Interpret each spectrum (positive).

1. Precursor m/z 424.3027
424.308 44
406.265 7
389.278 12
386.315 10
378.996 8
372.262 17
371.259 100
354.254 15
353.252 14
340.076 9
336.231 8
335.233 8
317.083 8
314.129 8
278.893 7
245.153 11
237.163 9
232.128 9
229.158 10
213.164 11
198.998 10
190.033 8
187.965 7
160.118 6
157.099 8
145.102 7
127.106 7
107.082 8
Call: Ion formula C24H42NO5+; adduct and structure open. A better scan would help confirm this. Estimated probability 0.94. tR 4.5 min.
Possible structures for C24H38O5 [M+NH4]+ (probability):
- 3-alpha-7-beta-12-keto, CC(CCC(=O)O)C1CCC2C3C(O)CC4CC(O)CCC4(C)C3CC(=O)C12C (0.23)
- 7-Ketodeoxycholic acid, CC(CCC(=O)O)C1CCC2C3C(=O)CC4CC(O)CCC4(C)C3CC(O)C12C (0.16)
- 3beta,7alpha,12alpha-Trihydroxychol-5-en-24-oic Acid, CC(CCC(=O)O)C1CCC2C3C(O)C=C4CC(O)CCC4(C)C3CC(O)C12C (0.05)
- 3-Dehydrocholic acid, CC(CCC(=O)O)C1CCC2C3C(O)CC4CC(=O)CCC4(C)C3CC(O)C12C (0.03)
- not listed (0.53)
Fragment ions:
- 145.102 C11H13+
- 213.164 C16H21+
- 229.158 C16H21O+ loss of C8H21NO4
- 336.231 C23H30NO+ loss of CH12O4
- 371.259 C24H35O3+ loss of 2 H2O + NH3
- 424.308 C24H42NO5+ (precursor)

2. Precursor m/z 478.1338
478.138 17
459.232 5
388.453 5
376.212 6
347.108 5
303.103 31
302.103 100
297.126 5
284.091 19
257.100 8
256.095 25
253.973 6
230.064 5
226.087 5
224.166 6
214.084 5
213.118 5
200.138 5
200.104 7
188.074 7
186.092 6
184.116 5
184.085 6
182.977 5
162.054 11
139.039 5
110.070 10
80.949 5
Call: Ion formula C22H24NO11+; adduct and structure open. A better scan would help confirm this. Estimated probability 0.92. tR 3.0 min.
Fragment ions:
- 139.039 C7H7O3+
- 182.977 C3H3O9+
- 186.092 C12H12NO+
- 226.087 C14H12NO2+
- 284.091 C16H14NO4+ loss of C6H10O7
- 302.103 C16H16NO5+ loss of C6H8O6
- 303.103 C20H15O3+ loss of C2H9NO8
- 478.138 C22H24NO11+ (precursor)

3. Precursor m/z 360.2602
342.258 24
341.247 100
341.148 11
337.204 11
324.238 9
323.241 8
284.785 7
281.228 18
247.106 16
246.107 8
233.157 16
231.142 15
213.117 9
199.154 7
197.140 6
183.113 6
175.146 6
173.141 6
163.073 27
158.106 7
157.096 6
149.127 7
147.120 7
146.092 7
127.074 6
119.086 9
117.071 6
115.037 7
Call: Low-mass fragments fit 119.086 C9H11+, 117.071 C9H9+. tR 4.2 min.

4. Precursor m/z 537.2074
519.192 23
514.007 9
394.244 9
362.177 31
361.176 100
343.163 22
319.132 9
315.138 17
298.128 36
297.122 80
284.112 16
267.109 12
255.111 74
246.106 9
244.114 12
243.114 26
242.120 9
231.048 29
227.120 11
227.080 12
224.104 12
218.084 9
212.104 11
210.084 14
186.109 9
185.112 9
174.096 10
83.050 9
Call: Neutral losses: C6H8O6 to 361.176. Low-mass fragments fit 83.050 C5H7O+. tR 3.4 min.

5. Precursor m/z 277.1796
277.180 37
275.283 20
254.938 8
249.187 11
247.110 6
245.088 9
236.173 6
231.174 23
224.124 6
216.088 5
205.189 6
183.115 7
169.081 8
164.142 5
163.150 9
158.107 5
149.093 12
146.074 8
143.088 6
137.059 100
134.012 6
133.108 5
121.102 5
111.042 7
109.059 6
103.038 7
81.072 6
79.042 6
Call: C17H25O3+; most likely C17H24O3 as [M+H]+. No structure assigned. Estimated probability 0.71. tR 4.6 min.
Possible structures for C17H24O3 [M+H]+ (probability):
- shogaol, CCCCCC=CC(=O)CCc1ccc(O)c(OC)c1 (0.18)
- not listed (0.82)
Fragment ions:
- 103.038 C4H7O3+ loss of C13H18
- 121.102 C9H13+ loss of C8H12O3
- 137.059 C8H9O2+ loss of C9H16O
- 183.115 C14H15+ loss of C3H10O3
- 231.174 C16H23O+ loss of CH2O2
- 277.180 C17H25O3+ (precursor)

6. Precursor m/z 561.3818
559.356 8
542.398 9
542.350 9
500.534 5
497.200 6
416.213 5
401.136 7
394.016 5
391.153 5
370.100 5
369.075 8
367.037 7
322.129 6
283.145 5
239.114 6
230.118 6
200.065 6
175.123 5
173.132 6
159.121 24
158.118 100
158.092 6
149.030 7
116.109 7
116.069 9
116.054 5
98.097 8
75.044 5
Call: Low-mass fragments fit 98.097 C6H12N+, 75.044 C3H7O2+. tR 3.5 min.

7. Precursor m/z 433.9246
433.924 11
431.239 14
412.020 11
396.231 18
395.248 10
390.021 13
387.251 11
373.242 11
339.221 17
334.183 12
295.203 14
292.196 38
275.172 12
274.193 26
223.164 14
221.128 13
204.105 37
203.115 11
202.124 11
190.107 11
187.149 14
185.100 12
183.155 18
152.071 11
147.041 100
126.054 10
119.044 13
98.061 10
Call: Low-mass fragments fit 98.061 C5H8NO+. tR 2.8 min.

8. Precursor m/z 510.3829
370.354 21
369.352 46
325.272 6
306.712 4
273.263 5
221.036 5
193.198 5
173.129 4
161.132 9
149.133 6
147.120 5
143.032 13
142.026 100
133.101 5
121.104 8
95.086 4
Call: Low-mass fragments fit 161.132 C12H17+, 149.133 C11H17+. tR 5.3 min.

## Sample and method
Source: Homo sapiens
Instrument: impact
Study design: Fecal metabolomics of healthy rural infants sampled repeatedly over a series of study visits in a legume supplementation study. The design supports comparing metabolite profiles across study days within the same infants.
Clinical group: healthy
Time: day 6
Method: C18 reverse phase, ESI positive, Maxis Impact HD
Material: feces
Extract: ethanol-water (9:1)
Dataset: Malawi Legume Study
Accession: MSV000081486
